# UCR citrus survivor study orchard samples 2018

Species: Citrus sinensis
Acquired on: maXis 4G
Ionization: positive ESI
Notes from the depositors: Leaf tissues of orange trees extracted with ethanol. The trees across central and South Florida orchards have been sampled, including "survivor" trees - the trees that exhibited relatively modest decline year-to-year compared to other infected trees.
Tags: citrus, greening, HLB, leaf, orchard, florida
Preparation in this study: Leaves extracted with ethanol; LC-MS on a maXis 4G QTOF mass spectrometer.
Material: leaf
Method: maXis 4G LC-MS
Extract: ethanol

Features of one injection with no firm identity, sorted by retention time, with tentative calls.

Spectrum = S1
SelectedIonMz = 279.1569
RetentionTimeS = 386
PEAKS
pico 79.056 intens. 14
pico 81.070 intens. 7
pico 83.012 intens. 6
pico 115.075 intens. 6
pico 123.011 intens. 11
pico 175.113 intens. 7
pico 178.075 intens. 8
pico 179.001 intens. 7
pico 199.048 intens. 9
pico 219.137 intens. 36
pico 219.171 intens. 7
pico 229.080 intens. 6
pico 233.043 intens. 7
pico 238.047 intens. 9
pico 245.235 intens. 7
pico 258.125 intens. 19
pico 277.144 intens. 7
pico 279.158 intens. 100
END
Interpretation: Ion formula probably C14H24NaO4+. A better scan would help confirm this.

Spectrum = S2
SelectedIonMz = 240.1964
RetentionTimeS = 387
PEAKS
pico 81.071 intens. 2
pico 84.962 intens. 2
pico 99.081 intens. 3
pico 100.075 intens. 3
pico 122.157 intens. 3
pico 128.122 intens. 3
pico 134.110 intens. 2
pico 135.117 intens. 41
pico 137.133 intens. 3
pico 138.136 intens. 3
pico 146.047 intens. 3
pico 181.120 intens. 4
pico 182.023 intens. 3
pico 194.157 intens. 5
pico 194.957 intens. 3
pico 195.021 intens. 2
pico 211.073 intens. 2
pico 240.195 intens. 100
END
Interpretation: Ion formula probably C14H26NO2+.
Peak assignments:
- 81.071 C6H9+
- 99.081 C6H11O+
- 100.075 C5H10NO+
- 135.117 C10H15+
- 137.133 C10H17+
- 240.195 C14H26NO2+ (precursor)

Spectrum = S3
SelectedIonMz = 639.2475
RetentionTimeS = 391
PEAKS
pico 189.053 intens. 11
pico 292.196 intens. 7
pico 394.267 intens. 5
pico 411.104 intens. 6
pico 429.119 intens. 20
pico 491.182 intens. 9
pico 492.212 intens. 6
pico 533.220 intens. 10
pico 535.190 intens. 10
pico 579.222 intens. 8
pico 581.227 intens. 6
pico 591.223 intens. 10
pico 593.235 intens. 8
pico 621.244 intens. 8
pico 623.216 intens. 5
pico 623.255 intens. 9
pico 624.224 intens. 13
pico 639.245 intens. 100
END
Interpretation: Ion formula probably C35H35N4O8+. A better scan would help confirm this.
Peak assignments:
- 189.053 C9H7N3O2+•
- 429.119 C23H17N4O5+
- 491.182 C27H27N2O7+
- 492.212 C27H30N3O6+
- 579.222 C33H31N4O6+ (loss of C2H4O2)
- 581.227 C34H33N2O7+ (loss of CH2N2O)
- 591.223 C34H31N4O6+ (loss of CH4O2)
- 623.216 C34H31N4O8+ (loss of CH4)
- 624.224 C34H32N4O8+•
- 639.245 C35H35N4O8+ (precursor)

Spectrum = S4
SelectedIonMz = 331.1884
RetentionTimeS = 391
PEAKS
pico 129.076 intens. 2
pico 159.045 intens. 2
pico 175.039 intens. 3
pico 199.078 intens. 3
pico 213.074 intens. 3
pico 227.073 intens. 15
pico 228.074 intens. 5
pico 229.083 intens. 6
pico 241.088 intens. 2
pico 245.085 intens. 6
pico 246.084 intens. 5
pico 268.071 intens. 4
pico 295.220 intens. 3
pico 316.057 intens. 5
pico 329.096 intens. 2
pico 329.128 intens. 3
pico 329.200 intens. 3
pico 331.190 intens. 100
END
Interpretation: Ion formula probably C18H28NaO4+. A better scan would help confirm this.

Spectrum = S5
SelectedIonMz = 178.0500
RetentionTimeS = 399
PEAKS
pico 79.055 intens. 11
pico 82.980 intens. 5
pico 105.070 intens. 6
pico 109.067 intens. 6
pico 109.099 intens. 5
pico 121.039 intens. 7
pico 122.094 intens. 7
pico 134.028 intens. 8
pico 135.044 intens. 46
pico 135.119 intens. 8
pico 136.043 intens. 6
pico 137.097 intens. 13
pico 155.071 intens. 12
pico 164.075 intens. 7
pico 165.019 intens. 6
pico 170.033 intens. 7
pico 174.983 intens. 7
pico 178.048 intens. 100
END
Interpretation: Losses from the precursor: HNCO to 135.044. Tentative formulas, best first: C9H8NO3+ 0.17.

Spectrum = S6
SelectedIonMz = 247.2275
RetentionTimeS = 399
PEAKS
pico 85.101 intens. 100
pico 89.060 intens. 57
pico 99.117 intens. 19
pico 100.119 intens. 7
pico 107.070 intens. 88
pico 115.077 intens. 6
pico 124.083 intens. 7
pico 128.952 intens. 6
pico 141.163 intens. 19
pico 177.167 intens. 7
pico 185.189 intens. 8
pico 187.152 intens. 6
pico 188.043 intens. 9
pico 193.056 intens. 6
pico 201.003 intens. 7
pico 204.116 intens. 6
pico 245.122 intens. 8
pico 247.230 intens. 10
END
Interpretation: Likely formula C14H30O3 ([M+H]+, ion C14H31O3+). A better scan would help confirm this.
Possible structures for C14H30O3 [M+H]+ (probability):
- 0.19 2-(2-decoxyethoxy)ethanol, CCCCCCCCCCOCCOCCO
- 0.03 2-[2-(3-methylnonoxy)ethoxy]ethanol, CCCCCCC(C)CCOCCOCCO
- 0.78 not listed
Peak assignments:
- 85.101 C6H13+
- 99.117 C7H15+
- 107.070 C4H11O3+
- 185.189 C12H25O+ (loss of C2H6O2)
- 247.230 C14H31O3+ (precursor)

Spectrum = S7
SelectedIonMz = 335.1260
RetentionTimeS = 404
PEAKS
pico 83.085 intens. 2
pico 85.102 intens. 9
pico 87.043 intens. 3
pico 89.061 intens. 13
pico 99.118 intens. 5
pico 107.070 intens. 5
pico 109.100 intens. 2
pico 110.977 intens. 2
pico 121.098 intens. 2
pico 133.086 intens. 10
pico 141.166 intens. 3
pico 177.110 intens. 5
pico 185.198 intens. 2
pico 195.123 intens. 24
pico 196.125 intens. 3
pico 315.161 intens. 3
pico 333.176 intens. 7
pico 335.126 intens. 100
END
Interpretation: Ion formula probably C19H20NaO4+. This ion alone may not settle the call.

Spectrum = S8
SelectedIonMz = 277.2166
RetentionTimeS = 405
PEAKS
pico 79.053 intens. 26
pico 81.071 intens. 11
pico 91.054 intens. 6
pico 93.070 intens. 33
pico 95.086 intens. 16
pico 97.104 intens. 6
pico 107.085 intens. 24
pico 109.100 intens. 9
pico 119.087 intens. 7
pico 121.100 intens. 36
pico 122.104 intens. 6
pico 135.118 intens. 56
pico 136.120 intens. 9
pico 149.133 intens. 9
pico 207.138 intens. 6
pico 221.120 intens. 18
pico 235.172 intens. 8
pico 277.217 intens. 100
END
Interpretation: Composition C18H29O2+; not identified further. A better scan would help confirm this.
Peak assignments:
- 79.053 C6H7+
- 81.071 C6H9+
- 91.054 C7H7+
- 93.070 C7H9+
- 95.086 C7H11+
- 107.085 C8H11+
- 135.118 C10H15+
- 149.133 C11H17+
- 207.138 C13H19O2+ (loss of C5H10)
- 277.217 C18H29O2+ (precursor)

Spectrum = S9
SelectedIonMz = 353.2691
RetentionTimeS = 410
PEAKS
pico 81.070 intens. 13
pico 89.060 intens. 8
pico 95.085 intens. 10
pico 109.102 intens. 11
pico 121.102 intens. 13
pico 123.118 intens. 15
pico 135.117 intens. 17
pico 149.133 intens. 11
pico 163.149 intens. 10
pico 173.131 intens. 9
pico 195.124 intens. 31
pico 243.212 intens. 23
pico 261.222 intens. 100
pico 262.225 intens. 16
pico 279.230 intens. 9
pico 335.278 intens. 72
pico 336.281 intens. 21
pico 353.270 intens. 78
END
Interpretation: Likely formula C21H36O4 ([M+H]+, ion C21H37O4+).
Peak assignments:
- 81.070 C6H9+
- 95.085 C7H11+
- 109.102 C8H13+
- 121.102 C9H13+
- 135.117 C10H15+
- 149.133 C11H17+
- 243.212 C18H27+
- 261.222 C18H29O+ (loss of C3H8O3)
- 353.270 C21H37O4+ (precursor)

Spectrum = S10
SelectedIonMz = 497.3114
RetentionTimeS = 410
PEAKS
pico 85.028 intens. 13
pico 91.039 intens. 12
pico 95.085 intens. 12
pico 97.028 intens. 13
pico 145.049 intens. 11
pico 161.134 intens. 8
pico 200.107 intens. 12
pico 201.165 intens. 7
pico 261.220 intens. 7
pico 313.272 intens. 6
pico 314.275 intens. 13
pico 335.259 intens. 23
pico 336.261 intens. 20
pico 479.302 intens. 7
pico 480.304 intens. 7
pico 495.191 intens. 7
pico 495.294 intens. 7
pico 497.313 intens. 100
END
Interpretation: Composition C27H45O8+; not identified further.

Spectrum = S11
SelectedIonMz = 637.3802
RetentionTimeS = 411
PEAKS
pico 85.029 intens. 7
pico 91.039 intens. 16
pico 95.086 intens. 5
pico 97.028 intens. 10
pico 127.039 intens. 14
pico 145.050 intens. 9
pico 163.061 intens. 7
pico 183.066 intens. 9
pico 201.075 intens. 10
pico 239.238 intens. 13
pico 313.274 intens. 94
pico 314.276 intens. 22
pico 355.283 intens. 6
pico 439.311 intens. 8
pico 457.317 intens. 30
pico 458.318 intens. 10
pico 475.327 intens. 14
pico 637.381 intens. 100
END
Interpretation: Ion formula probably C31H57O13+.
Peak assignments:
- 85.029 C4H5O2+
- 91.039 C3H7O3+
- 95.086 C7H11+
- 97.028 C5H5O2+
- 127.039 C6H7O3+
- 145.050 C6H9O4+
- 163.061 C6H11O5+
- 183.066 C9H11O4+
- 201.075 C9H13O5+
- 313.274 C19H37O3+
- 457.317 C25H45O7+
- 475.327 C25H47O8+
- 637.381 C31H57O13+ (precursor)

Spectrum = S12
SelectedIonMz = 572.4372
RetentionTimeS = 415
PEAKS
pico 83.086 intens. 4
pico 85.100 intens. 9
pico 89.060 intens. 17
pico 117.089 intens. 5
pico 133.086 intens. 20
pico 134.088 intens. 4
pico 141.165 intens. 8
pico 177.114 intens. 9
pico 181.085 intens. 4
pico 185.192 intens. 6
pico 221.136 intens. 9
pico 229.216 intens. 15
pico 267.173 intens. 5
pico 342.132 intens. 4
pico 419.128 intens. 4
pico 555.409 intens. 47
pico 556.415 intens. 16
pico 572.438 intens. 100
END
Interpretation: Likely CCCCCCCCCCOCCOCCOCCOCCOCCOCCOCCOCCOCCO or a close isomer (C28H58O10, [M+NH4]+). Likely class: Organooxygen compounds.
Possible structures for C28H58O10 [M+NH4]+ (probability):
- 0.71 CCCCCCCCCCOCCOCCOCCOCCOCCOCCOCCOCCOCCO
- 0.29 not listed
Peak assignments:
- 83.086 C6H11+
- 85.100 C6H13+
- 89.060 C4H9O2+
- 133.086 C6H13O3+
- 141.165 C10H21+
- 177.114 C11H15NO+•
- 181.085 C10H13O3+
- 229.216 C14H29O2+
- 555.409 C28H59O10+ (loss of NH3)
- 572.438 C28H62NO10+ (precursor)

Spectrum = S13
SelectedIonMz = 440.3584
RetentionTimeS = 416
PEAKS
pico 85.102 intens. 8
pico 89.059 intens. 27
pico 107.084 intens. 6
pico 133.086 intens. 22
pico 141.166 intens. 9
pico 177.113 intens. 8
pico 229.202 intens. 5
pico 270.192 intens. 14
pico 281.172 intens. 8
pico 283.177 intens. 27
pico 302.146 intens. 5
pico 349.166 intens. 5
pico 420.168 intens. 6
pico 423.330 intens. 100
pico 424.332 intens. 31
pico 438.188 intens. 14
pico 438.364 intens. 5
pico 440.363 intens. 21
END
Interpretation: Ion formula probably C22H50NO7+. A better scan would help confirm this.

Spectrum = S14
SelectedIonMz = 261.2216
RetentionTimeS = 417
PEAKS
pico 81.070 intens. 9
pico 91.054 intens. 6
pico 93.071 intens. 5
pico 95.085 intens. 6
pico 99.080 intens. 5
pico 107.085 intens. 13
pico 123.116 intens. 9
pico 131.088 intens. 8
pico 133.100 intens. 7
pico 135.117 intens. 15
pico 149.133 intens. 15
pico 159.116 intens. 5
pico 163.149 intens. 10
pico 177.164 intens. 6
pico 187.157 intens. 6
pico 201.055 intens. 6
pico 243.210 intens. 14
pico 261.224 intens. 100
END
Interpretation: Losses from the precursor: H2O to 243.210. Tentative formulas, best first: C18H29O+ 0.88. Under C18H29O+: main product ions: 243.210 C18H27+, 177.164 C13H21+, 159.116 C12H15+, 149.133 C11H17+, 135.117 C10H15+, 107.085 C8H11+, 99.080 C6H11O+, 95.085 C7H11+, 91.054 C7H7+, 81.070 C6H9+.

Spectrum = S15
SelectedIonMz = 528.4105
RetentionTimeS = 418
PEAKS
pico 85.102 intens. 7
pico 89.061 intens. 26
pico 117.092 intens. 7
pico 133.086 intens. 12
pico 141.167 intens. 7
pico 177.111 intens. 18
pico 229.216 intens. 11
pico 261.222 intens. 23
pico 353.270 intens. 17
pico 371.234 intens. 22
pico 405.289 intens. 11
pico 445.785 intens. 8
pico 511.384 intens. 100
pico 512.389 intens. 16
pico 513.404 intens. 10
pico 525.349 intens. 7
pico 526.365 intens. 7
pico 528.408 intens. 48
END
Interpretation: Likely CCCCCCCCCCOCCOCCOCCOCCOCCOCCOCCOCCO or a close isomer (C26H54O9, [M+NH4]+).
Possible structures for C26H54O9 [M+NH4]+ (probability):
- 0.71 CCCCCCCCCCOCCOCCOCCOCCOCCOCCOCCOCCO
- 0.29 not listed
Peak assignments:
- 85.102 C6H13+
- 89.061 C4H9O2+
- 117.092 C6H13O2+
- 133.086 C6H13O3+
- 177.111 C8H17O4+
- 229.216 C14H29O2+
- 261.222 C18H29O+
- 511.384 C26H55O9+ (loss of NH3)
- 528.408 C26H58NO9+ (precursor)

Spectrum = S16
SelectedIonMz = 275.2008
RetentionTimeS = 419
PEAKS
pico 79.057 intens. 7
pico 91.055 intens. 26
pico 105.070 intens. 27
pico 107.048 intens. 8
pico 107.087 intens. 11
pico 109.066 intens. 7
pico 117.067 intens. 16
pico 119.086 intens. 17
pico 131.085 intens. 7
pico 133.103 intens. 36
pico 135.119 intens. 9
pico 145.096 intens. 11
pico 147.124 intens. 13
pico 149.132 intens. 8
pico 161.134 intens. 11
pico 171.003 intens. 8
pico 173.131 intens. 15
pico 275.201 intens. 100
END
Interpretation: Composition C18H27O2+; not identified further.

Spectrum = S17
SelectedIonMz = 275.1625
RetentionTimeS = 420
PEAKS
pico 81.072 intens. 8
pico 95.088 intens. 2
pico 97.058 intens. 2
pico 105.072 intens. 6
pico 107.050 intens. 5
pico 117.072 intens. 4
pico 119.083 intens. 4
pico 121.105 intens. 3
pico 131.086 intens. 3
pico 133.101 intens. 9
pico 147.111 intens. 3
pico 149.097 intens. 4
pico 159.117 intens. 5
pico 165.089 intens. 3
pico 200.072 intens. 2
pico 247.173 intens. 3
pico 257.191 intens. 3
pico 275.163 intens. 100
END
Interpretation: Composition C15H24NaO3+; not identified further. This ion alone may not settle the call.

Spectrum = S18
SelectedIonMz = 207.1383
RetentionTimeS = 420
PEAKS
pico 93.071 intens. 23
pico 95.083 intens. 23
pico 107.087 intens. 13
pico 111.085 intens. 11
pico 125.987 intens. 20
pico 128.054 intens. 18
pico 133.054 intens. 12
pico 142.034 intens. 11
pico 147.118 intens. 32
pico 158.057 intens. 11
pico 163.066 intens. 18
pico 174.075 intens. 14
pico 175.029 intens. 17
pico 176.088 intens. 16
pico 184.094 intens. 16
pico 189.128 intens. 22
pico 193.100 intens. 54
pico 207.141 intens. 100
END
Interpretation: Losses from the precursor: H2O to 189.128, C2H4O2 to 147.118.

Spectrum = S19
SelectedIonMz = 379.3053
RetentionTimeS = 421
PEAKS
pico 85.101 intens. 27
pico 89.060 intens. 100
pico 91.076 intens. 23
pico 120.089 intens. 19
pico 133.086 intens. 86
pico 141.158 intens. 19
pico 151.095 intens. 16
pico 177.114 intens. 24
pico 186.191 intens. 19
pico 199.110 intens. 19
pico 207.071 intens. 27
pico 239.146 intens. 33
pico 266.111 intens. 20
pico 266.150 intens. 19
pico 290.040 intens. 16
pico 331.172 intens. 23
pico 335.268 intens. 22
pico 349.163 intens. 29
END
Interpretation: Likely formula C20H42O6 ([M+H]+, ion C20H43O6+). Much of the strong signal is not assigned to this ion.

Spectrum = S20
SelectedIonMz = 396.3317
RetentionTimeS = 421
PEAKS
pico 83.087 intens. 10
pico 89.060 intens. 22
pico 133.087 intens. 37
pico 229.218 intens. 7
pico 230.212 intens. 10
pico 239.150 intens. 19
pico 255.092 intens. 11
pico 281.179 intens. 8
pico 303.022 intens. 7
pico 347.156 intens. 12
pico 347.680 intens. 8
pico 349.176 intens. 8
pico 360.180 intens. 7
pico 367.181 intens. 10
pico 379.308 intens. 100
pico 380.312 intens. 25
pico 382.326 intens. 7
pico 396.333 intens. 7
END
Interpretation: Ion formula probably C20H46NO6+.

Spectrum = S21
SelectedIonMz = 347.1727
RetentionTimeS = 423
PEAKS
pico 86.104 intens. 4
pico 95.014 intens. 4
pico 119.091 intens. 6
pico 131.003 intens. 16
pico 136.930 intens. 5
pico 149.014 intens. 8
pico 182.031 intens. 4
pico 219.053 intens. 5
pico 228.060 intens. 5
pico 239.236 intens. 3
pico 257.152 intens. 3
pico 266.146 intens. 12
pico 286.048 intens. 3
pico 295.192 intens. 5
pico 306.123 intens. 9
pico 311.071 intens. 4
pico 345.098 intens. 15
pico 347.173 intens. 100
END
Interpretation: Unassigned.

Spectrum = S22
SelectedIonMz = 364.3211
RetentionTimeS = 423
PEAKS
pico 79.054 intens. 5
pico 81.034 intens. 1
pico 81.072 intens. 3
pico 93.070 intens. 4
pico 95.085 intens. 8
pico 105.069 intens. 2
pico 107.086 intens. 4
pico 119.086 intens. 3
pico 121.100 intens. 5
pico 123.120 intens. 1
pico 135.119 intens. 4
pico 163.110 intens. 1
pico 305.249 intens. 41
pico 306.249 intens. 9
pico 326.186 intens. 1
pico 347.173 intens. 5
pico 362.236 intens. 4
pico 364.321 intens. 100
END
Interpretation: Losses from the precursor: C3H9N to 305.249. Tentative formulas, best first: C23H42NO2+ 0.56. Top candidate: [M+H]+ of C23H41NO2. Under C23H42NO2+: fragments: 305.249 C20H33O2+, 119.086 C9H11+, 107.086 C8H11+, 95.085 C7H11+, 93.070 C7H9+, 79.054 C6H7+.

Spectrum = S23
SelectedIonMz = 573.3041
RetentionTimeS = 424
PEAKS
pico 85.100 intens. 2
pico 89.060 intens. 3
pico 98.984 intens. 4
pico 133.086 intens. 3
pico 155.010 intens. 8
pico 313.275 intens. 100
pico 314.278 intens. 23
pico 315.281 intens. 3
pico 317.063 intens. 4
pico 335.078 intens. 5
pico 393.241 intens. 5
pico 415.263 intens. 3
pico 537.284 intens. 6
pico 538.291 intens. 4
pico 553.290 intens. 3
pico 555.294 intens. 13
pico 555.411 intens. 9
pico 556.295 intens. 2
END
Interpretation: Probably LPI 16:0, C25H49O12P, as [M+H]+.
Peak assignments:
- 155.010 C3H8O5P+
- 313.275 C19H37O3+
- 393.241 C19H38O6P+
- 537.284 C25H46O10P+ (loss of 2 H2O)
- 555.294 C25H48O11P+ (loss of H2O)

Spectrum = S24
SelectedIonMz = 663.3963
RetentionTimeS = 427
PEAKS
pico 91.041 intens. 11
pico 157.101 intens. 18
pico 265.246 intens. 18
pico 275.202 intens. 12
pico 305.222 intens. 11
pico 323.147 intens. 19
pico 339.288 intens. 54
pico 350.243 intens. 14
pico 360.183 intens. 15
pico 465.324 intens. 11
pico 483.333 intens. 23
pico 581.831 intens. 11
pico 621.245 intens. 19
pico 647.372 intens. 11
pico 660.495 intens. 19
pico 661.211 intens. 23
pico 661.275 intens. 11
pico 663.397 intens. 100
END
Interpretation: Ion formula probably C33H59O13+. A better scan would help confirm this.

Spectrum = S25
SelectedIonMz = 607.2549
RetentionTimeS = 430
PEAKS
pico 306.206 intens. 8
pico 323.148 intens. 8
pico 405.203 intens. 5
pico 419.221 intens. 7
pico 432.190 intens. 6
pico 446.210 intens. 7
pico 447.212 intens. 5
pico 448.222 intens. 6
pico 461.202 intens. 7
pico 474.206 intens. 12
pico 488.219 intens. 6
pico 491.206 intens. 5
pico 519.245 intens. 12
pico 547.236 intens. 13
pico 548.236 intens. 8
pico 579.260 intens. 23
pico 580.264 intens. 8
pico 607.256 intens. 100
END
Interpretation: Ion formula probably C35H35N4O6+. This spectrum alone may not be enough to confirm it.
Peak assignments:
- 323.148 C15H21N3O5+•
- 448.222 C26H30N3O4+
- 461.202 C34H25N2+
- 474.206 C32H28NO3+
- 488.219 C28H30N3O5+
- 491.206 C30H27N4O3+
- 579.260 C34H35N4O5+ (loss of CO)
- 607.256 C35H35N4O6+ (precursor)
